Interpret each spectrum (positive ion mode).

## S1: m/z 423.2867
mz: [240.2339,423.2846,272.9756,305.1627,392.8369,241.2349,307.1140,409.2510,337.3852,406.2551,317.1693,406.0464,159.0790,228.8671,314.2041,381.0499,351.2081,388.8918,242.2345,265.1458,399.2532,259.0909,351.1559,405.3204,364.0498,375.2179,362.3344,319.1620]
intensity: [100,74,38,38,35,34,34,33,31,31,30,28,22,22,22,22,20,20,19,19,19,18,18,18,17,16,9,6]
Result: Ion formula C20H43N2O5S+; adduct and structure open. This scan alone may not settle the call. RT = 278 s

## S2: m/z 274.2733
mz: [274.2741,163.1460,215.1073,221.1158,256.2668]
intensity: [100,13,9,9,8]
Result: Ion formula probably C16H36NO2+. This scan alone may not settle the call. RT = 279 s

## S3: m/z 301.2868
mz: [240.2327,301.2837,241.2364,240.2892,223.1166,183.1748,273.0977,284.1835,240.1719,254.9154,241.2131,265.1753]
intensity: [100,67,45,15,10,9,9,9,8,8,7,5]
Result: C17H37N2O2+; most likely C17H36N2O2 as [M+H]+. No structure assigned. This scan alone may not settle the call. Confidence 0.90. RT = 281 s.
Ranked candidates for C17H36N2O2 [M+H]+: lauramidopropyl dimethylamine oxide, CCCCCCCCCCCC(=O)NCCC[N+](C)(C)[O-] (0.45) | not listed (0.55)
Peaks: 301.2837 = C17H37N2O2+ (precursor) | 240.2327 = C15H30NO+ | 183.1748 = C12H23O+

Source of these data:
Organism or sample type: Homo sapiens
Acquired on: maXis
Clinical group: healthy
Time: Week 7
Material: skin swab, upper back
Method: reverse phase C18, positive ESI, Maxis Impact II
Data set: Lululemon clothes study
